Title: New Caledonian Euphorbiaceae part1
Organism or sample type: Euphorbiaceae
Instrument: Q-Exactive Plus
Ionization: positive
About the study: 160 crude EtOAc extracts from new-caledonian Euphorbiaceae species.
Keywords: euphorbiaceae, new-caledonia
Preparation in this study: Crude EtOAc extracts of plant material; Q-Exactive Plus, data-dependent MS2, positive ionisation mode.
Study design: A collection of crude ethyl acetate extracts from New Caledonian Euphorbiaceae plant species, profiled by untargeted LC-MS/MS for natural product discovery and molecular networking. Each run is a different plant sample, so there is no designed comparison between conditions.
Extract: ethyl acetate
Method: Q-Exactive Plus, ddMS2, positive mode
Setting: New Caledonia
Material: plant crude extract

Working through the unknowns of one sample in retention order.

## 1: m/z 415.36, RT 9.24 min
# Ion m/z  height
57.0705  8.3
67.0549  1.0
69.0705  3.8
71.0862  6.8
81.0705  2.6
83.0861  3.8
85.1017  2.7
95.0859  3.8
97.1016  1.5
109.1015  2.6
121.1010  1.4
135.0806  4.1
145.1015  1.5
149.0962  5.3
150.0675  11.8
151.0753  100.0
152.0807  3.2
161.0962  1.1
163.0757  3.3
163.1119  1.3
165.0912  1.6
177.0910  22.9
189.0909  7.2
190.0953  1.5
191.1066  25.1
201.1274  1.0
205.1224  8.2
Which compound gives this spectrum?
Fragments with one fitting formula: 71.0862 C5H11+, 57.0705 C4H9+. Formula: undetermined. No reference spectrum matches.

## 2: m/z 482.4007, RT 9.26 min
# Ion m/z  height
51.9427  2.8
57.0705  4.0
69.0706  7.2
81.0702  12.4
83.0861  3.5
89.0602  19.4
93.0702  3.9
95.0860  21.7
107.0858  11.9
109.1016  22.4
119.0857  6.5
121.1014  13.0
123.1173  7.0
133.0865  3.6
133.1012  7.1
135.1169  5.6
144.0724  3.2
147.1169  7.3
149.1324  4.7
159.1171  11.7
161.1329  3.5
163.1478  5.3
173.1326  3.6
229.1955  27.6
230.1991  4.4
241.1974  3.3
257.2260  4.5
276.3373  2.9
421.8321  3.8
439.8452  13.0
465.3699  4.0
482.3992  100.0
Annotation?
Fragments with one fitting formula: 109.1016 C8H13+, 107.0858 C8H11+, 95.0860 C7H11+, 89.0602 C4H9O2+, 81.0702 C6H9+. Formula: undetermined. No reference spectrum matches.

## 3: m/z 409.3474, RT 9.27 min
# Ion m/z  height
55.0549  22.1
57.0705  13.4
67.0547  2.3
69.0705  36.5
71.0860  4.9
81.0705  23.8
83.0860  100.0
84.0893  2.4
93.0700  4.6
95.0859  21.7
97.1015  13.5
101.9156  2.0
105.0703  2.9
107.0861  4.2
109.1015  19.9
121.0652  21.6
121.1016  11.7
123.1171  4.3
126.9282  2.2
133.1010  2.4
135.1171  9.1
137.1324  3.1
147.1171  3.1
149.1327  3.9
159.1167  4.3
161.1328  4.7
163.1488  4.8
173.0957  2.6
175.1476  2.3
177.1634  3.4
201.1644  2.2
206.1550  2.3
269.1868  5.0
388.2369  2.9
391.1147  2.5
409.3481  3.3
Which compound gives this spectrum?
Fragments with one fitting formula: 95.0859 C7H11+, 83.0860 C6H11+, 81.0705 C6H9+, 69.0705 C5H9+, 55.0549 C4H7+. Formula: undetermined. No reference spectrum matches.

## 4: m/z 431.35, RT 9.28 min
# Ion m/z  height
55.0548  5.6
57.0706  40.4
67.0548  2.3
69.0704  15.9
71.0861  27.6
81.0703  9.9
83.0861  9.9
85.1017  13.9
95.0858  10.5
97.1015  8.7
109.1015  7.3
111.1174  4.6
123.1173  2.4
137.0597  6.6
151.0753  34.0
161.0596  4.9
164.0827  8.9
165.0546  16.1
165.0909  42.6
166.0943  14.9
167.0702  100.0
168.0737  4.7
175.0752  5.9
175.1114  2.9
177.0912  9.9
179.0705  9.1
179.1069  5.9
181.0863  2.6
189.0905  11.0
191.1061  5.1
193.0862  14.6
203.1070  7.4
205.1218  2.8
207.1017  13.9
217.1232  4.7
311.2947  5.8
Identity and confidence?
Fragments with one fitting formula: 95.0858 C7H11+, 85.1017 C6H13+, 71.0861 C5H11+, 69.0704 C5H9+, 57.0706 C4H9+. Formula: undetermined. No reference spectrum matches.

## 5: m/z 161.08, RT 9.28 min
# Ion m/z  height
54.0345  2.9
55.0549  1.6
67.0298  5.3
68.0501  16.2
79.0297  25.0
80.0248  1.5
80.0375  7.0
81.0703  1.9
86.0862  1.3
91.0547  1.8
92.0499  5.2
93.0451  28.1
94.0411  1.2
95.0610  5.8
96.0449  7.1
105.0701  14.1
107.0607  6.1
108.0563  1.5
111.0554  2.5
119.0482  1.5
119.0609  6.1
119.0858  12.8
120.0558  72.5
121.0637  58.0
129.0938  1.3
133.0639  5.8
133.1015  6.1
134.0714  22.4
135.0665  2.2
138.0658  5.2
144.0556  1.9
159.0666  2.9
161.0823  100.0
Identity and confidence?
Fragments with one fitting formula: 107.0607 C6H7N2+, 96.0449 C5H6NO+, 95.0610 C5H7N2+, 93.0451 C5H5N2+, 68.0501 C4H6N+. Formula: undetermined. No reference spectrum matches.

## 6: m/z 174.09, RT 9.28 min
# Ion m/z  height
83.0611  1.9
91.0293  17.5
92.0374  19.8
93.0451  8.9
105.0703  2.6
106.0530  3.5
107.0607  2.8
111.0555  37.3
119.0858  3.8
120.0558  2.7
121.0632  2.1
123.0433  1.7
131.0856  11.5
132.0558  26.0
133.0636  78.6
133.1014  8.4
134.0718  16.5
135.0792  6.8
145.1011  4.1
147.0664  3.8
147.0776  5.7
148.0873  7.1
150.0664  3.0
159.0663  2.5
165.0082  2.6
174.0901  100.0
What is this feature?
Fragments with one fitting formula: 131.0856 C10H11+. Formula: undetermined. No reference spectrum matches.

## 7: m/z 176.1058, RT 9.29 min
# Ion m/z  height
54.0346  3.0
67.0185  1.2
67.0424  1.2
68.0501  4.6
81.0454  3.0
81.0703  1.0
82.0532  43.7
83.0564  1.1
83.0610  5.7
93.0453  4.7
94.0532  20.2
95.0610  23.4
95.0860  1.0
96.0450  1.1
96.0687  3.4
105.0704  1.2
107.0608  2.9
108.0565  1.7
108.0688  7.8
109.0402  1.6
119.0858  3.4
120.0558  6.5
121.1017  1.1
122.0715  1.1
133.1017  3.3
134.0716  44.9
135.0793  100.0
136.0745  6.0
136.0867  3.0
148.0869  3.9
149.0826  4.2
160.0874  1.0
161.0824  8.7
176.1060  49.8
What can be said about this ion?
Formula: undetermined. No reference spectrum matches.

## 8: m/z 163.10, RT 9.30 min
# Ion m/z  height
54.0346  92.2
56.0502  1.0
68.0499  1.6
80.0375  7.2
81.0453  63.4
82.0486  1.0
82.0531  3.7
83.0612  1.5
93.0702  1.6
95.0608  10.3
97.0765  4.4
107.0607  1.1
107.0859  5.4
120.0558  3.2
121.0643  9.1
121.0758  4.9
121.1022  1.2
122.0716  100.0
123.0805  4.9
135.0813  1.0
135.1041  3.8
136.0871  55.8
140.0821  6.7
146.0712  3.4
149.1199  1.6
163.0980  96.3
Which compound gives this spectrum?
Fragments with one fitting formula: 107.0859 C8H11+, 95.0608 C5H7N2+, 81.0453 C4H5N2+, 54.0346 C3H4N+. Formula: undetermined. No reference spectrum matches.
